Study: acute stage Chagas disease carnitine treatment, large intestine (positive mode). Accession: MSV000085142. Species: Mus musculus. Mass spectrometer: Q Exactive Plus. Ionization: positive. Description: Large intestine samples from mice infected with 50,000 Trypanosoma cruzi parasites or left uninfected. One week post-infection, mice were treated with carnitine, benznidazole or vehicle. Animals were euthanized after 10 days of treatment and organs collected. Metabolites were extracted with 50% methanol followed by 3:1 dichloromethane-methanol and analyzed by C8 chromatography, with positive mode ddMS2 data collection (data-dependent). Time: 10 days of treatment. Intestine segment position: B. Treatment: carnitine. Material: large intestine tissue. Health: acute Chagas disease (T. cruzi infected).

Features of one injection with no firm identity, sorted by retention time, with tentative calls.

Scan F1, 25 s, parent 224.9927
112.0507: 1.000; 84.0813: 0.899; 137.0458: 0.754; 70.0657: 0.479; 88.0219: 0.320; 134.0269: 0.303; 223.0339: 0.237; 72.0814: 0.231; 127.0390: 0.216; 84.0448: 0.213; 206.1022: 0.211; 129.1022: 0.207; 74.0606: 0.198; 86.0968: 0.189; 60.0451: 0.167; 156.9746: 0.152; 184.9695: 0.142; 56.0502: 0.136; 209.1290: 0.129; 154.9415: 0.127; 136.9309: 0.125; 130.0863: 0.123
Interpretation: Small ions: 60.0451 C2H6NO+.

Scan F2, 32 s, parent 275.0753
113.0000: 1.000; 70.0657: 0.467 <C4H8N+>; 159.0277: 0.452 <C5H4N4NaO+>; 84.0813: 0.433 <C5H10N+>; 85.0288: 0.384 <C4H5O2+>; 86.0969: 0.296; 84.0448: 0.276 <C4H6NO+>; 72.0813: 0.181 <C4H10N+>; 102.0917: 0.143; 129.1022: 0.143; 154.9416: 0.139; 136.9311: 0.127; 60.0815: 0.126; 252.9181: 0.125; 60.0451: 0.113 <C2H6NO+>; 230.1381: 0.101; 71.0498: 0.097 <C4H7O+>; 258.1324: 0.094; 115.0755: 0.090 <C6H11O2+>; 81.0339: 0.089 <C5H5O+>; 98.0603: 0.088 <C5H8NO+>; 69.0705: 0.088 <C5H9+>
Interpretation: Likely formula C10H12N4O4 ([M+Na]+, ion C10H12N4NaO4+). (p = 0.89).
Possible structures for C10H12N4O4 [M+Na]+ (probability): Deoxyinosine, O=c1[nH]cnc2c1ncn2C1CC(O)C(CO)O1 (14%) | not listed (86%)

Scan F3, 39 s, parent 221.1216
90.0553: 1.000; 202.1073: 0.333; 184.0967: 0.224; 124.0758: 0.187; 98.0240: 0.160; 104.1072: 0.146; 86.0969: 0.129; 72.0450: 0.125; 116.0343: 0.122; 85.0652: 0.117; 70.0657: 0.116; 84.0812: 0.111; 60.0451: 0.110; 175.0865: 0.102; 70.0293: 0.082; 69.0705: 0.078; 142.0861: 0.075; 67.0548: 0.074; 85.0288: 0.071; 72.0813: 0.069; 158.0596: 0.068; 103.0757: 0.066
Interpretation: Likely pantothenic acid, CC(C)(CO)C(O)C(=O)NCCC(=O)O (C9H17NO5, [M+H]+). What was isolated is the M+1 isotope of that ion. (p = 0.74)

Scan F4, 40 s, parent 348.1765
70.0657: 1.000 <C4H8N+>; 86.0969: 0.988 <C5H12N+>; 84.0812: 0.782 <C5H10N+>; 85.0289: 0.581 <C4H5O2+>; 232.1542: 0.444 <C11H22NO4+>; 129.1022: 0.378 <C6H13N2O+>; 72.0813: 0.373 <C4H10N+>; 84.0449: 0.353 <C4H6NO+>; 60.0451: 0.298 <C2H6NO+>; 136.0618: 0.298; 56.0502: 0.209 <C3H6N+>; 110.0714: 0.189 <C5H8N3+>; 74.0606: 0.184 <C3H8NO+>; 231.0978: 0.163 <C9H15N2O5+>; 120.0812: 0.147 <C8H10N+>; 102.0552: 0.143 <C4H8NO2+>; 203.1023: 0.136 <C8H15N2O4+>; 116.0708: 0.134 <C5H10NO2+>; 104.0531: 0.124; 140.0710: 0.100 <C7H10NO2+>; 130.0498: 0.088 <C5H8NO3+>; 136.0757: 0.083 <C8H10NO+>
Interpretation: [M+H]+ of C14H25N3O7; a weak lead is Ser-Leu-Glu, CC(C)CC(NC(=O)C(N)CO)C(=O)NC(CCC(=O)O)C(=O)O or something close to it. (p = 0.51)

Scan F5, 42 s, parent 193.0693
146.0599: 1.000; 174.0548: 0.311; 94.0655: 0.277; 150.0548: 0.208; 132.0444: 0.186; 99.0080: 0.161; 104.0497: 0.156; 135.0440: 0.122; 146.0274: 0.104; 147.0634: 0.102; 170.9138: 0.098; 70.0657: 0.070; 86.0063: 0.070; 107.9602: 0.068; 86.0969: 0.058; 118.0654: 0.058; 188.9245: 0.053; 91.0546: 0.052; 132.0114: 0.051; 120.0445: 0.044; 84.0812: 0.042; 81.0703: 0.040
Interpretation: Composition C10H10NO3+; not identified further. What was isolated is the M+1 isotope of that ion. (p = 0.98)

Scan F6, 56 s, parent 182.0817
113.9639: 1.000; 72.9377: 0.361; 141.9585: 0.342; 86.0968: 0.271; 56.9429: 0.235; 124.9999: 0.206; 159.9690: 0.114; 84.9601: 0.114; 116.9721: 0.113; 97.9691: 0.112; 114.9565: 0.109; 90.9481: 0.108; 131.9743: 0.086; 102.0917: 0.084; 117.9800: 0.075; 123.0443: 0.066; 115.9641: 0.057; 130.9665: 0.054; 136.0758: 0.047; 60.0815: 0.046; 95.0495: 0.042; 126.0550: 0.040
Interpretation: Tentative composition C9H12NO3+. Some main peaks are unassigned, so the spectrum may be mixed.

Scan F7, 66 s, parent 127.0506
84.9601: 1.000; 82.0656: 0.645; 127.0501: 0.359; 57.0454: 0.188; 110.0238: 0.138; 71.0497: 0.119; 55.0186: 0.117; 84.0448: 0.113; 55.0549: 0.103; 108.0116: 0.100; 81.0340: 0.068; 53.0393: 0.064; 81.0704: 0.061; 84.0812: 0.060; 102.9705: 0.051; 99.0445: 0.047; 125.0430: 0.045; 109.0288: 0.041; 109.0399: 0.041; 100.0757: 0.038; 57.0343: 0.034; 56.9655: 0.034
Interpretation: Likely formula C5H6N2O2 ([M+H]+, ion C5H7N2O2+).

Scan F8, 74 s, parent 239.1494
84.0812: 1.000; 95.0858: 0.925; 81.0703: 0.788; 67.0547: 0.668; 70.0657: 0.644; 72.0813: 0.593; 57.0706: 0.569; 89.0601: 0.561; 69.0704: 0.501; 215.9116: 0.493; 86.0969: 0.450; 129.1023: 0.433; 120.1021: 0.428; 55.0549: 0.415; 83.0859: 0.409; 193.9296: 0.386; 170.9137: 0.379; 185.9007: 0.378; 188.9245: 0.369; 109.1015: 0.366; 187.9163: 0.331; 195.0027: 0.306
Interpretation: Small ions: 120.1021 C5H14NO2+, 89.0601 C4H9O2+, 86.0969 C5H12N+, 84.0812 C5H10N+, 72.0813 C4H10N+, 70.0657 C4H8N+, 57.0706 C4H9+. Commonly read as 89.0601 (polyethylene glycol unit), 86.0969 (leucine or isoleucine immonium), 84.0812 (lysine or pipecolate immonium), though other structures fit.
